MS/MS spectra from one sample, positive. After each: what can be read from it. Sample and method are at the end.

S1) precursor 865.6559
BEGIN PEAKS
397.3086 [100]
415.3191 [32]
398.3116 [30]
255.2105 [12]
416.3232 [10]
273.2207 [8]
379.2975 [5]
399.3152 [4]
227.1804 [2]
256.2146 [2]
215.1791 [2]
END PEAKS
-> Best ion formula, uncertain: C54H89O8+. Class: Steroids and steroid derivatives. RT 6.5 min.
Annotated peaks: 255.2105 = C19H27+ | 273.2207 = C19H29O+ | 379.2975 = C27H39O+ | 397.3086 = C27H41O2+ | 415.3191 = C27H43O3+

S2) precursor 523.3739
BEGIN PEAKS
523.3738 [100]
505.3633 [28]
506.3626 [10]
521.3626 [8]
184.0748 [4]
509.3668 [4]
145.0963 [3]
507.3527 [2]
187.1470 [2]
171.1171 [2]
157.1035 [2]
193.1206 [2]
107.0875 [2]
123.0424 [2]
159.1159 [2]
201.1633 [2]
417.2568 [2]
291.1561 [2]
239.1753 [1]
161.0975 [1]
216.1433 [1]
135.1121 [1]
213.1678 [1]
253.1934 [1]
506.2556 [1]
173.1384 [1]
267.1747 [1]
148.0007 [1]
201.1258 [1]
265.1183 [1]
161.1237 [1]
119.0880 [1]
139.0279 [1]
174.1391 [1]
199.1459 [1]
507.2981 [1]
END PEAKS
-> Mass differences fit H2O to 505.3633. By mass alone: 171.1171 C13H15+. RT 7.2 min.

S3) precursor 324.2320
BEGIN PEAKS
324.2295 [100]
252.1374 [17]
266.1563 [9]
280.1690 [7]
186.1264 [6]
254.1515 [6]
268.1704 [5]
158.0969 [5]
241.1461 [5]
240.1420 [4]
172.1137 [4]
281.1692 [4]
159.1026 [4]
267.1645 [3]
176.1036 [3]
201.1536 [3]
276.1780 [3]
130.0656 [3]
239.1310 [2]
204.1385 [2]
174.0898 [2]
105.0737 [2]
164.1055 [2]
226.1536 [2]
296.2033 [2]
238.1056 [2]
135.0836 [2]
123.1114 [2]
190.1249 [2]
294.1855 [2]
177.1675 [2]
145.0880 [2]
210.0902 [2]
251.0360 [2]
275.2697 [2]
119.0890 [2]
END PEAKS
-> Best ion formula, uncertain: C22H30NO+. RT 6.8 min.
Annotated peaks: 130.0656 = C9H8N+ | 158.0969 = C11H12N+ | 164.1055 = C10H14NO+ | 174.0898 = C11H12NO+ | 186.1264 = C13H16N+ | 204.1385 = C13H18NO+ | 210.0902 = C14H12NO+ | 252.1374 = C17H18NO+ (loss of C5H12) | 254.1515 = C17H20NO+ (loss of C5H10) | 268.1704 = C18H22NO+ (loss of C4H8) | 280.1690 = C19H22NO+ (loss of C3H8) | 294.1855 = C20H24NO+ (loss of C2H6) | 296.2033 = C20H26NO+ (loss of C2H4) | 324.2295 = precursor

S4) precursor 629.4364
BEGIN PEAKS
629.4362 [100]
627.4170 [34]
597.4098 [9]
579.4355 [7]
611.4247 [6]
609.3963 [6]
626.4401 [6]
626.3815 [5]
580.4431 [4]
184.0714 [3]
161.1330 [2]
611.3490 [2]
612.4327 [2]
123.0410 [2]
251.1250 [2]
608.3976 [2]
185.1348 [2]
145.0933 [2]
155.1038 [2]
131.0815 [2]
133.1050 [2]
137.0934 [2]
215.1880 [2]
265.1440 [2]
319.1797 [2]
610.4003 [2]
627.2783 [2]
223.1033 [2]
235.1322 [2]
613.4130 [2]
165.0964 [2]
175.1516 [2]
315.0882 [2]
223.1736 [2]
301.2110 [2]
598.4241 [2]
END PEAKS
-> Best ion formula, uncertain: C40H60NaO4+. The selected precursor is its M+2 isotope peak. RT 7.1 min.

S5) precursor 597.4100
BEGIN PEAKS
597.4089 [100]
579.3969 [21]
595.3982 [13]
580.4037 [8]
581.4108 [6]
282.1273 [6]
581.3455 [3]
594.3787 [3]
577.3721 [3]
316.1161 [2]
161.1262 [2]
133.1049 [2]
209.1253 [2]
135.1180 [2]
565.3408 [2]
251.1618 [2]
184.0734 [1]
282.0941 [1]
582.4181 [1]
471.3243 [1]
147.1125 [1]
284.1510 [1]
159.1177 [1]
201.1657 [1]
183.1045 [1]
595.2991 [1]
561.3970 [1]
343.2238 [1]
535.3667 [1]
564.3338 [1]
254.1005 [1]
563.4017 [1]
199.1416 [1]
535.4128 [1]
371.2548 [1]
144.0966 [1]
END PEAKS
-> Best ion formula, uncertain: C35H58NaO6+. RT 6.8 min.
Annotated peaks: 135.1180 = C10H15+ | 159.1177 = C12H15+ | 535.4128 = C34H56NaO3+ (loss of CH2O3) | 579.3969 = C35H56NaO5+ (loss of H2O) | 597.4089 = precursor

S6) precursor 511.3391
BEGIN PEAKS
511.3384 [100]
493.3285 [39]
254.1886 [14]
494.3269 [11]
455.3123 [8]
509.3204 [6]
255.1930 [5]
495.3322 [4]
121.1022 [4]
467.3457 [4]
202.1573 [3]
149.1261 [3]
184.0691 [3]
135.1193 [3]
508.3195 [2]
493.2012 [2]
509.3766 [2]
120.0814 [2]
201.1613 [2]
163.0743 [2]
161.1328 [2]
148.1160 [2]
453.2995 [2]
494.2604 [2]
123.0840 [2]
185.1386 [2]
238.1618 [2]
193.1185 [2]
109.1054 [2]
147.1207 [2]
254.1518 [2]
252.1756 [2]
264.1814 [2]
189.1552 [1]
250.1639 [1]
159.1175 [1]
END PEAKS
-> Mass differences fit H2O to 493.3285. By mass alone: 121.1022 C9H13+. Candidate ion formulas, none certain: C27H47N2O7+ 0.22; C30H48NaO5+ 0.15. RT 6.5 min.

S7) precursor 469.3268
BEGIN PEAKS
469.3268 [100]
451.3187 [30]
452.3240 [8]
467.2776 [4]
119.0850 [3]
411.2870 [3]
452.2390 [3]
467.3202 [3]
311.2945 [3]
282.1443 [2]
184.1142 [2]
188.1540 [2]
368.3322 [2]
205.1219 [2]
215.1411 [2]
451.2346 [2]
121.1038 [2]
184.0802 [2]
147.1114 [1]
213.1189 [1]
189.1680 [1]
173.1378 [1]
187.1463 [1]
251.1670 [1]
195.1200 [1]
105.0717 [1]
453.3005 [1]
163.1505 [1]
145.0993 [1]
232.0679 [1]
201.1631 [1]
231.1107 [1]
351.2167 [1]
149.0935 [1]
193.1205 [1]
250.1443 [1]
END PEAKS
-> Mass differences fit H2O to 451.3187. Candidate ion formulas, none certain: C25H45N2O6+ 0.71. The first would be C25H44N2O6 as [M+H]+. Assuming C25H45N2O6+: assigned ions: 451.3187 C25H43N2O5+, 411.2870 C22H39N2O5+, 311.2945 C20H39O2+, 215.1411 C15H19O+, 205.1219 C13H17O2+, 187.1463 C14H19+, 184.0802 C5H14NO6+, 147.1114 C6H15N2O2+, 119.0850 C9H11+. RT 6.7 min.

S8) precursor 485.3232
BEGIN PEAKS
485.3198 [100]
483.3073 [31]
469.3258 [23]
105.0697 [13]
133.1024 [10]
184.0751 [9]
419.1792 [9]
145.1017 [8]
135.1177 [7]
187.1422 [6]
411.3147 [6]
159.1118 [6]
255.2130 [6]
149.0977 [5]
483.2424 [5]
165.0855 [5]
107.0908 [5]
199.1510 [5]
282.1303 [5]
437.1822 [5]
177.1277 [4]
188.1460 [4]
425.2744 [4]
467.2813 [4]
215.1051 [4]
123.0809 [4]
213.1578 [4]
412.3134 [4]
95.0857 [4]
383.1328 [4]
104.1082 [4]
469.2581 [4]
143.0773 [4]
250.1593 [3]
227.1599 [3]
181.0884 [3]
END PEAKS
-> By mass alone: 145.1017 C11H13+, 135.1177 C10H15+, 105.0697 C8H9+, 104.1082 C5H14NO+, 95.0857 C7H11+. RT 6.2 min.

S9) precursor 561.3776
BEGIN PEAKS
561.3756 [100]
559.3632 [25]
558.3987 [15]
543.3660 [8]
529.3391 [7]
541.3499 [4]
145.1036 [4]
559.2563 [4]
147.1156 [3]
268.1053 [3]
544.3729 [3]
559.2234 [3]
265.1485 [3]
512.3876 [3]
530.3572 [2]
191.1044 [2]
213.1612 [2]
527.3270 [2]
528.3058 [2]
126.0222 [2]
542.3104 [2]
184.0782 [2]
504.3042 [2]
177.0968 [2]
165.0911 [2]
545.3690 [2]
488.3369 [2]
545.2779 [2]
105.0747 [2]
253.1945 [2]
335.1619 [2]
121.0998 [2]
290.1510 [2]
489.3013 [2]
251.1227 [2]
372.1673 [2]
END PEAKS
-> Best ion formula, uncertain: C33H53O7+. A better scan would help confirm this. RT 6.2 min.

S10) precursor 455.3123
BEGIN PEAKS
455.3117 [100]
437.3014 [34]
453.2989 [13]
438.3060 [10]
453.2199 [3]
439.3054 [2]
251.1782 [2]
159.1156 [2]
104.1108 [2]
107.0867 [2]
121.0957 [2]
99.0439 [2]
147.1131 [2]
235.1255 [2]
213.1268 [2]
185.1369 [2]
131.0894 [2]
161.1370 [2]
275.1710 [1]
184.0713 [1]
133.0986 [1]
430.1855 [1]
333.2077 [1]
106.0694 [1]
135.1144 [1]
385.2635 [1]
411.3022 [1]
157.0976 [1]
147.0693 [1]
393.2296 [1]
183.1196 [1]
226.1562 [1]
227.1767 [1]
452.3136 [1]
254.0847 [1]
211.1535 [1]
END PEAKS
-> Mass differences fit H2O to 437.3014. By mass alone: 121.0957 C4H13N2O2+, 107.0867 C8H11+. Candidate ion formulas, none certain: C25H39N6O2+ 0.12. RT 6.3 min.

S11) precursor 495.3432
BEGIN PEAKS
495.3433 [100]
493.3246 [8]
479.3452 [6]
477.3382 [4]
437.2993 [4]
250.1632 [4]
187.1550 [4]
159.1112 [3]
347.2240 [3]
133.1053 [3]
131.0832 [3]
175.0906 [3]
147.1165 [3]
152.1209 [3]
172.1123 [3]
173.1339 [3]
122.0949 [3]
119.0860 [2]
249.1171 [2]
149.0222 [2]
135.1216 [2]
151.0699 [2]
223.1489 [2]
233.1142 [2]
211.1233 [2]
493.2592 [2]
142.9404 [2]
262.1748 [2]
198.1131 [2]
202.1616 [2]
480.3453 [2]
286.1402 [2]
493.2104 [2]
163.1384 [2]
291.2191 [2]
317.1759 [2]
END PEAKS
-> By mass alone: 172.1123 C12H14N+, 119.0860 C9H11+. RT 7.2 min.

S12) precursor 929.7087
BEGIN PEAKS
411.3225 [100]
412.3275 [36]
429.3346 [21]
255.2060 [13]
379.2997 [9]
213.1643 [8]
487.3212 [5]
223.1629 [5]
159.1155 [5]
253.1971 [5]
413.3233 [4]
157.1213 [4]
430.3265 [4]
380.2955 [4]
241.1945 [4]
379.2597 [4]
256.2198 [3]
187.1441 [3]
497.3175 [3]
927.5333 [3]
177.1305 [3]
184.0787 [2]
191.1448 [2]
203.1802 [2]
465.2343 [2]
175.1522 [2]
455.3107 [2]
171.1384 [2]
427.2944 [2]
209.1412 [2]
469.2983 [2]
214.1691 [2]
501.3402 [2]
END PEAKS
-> Best ion formula, uncertain: C56H97O10+. RT 6.2 min.
Structure candidates for C28H48O5 [2M+H]+, most likely first: COC(=O)C(C)CCCC(C)C1CCC2C3C(O)CC4CC(O)CCC4(C)C3CC(O)C12C, p=0.14 | something else, p=0.86
Annotated peaks: 157.1213 = C9H17O2+ | 159.1155 = C12H15+ | 213.1643 = C16H21+ | 253.1971 = C19H25+ | 379.2997 = C27H39O+ | 411.3225 = C28H43O2+ | 429.3346 = C28H45O3+

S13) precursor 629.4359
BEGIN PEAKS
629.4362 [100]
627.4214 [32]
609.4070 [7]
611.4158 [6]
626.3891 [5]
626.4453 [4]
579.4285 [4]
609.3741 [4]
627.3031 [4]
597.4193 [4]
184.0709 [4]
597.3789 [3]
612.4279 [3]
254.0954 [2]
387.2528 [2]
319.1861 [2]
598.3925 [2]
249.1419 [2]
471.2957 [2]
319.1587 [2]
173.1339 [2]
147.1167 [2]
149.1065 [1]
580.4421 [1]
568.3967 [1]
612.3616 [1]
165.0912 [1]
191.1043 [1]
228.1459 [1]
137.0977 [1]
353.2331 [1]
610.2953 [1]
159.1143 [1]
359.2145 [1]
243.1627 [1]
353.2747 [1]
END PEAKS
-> Best ion formula, uncertain: C40H60NaO4+. The selected precursor is its M+2 isotope peak. RT 7.1 min.

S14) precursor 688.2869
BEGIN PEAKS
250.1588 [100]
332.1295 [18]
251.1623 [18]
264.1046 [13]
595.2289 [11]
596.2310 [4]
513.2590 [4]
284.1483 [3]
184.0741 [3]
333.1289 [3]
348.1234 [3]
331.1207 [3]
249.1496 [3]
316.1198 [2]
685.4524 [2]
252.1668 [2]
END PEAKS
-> Best ion formula, uncertain: C40H43NNaO8+. This ion alone may not settle the call. RT 6.5 min.
Annotated peaks: 250.1588 = C18H20N+ | 264.1046 = C8H19NNaO7+

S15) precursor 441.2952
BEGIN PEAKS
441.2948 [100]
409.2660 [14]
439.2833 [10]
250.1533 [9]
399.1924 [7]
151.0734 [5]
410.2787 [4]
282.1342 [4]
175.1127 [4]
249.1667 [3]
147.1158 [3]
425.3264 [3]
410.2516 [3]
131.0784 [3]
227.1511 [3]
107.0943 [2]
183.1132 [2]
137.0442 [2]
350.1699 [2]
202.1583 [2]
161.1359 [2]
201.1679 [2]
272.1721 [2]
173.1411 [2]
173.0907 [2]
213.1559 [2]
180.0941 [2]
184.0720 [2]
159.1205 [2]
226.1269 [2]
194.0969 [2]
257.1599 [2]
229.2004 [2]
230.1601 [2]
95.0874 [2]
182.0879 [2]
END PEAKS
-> Mass differences fit CH5N to 410.2516. Candidate ion formulas, none certain: C23H41N2O6+ 0.11. RT 6.8 min.

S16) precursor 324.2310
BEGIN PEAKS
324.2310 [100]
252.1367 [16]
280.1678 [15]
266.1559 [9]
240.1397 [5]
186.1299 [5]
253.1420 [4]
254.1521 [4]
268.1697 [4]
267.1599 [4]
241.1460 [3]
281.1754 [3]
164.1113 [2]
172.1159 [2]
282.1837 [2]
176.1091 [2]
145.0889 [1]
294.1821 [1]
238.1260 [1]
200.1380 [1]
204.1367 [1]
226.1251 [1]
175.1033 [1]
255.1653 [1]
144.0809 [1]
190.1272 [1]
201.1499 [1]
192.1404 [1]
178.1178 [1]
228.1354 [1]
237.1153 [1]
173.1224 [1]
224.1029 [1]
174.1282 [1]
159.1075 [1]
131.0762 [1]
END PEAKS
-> Best ion formula, uncertain: C22H30NO+. A better scan would help confirm this. RT 6.7 min.
Annotated peaks: 144.0809 = C10H10N+ | 174.1282 = C12H16N+ | 204.1367 = C13H18NO+ | 240.1397 = C16H18NO+ (loss of C6H12) | 252.1367 = C17H18NO+ (loss of C5H12) | 254.1521 = C17H20NO+ (loss of C5H10) | 266.1559 = C18H20NO+ (loss of C4H10) | 268.1697 = C18H22NO+ (loss of C4H8) | 280.1678 = C19H22NO+ (loss of C3H8) | 282.1837 = C19H24NO+ (loss of C3H6) | 294.1821 = C20H24NO+ (loss of C2H6) | 324.2310 = precursor

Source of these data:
Source given for the study: animalia
Acquired on: maXis
Preparation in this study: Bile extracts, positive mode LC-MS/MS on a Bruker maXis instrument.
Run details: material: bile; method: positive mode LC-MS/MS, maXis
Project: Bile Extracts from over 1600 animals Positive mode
Keywords: Bile Acids, Animals, Bile Salts
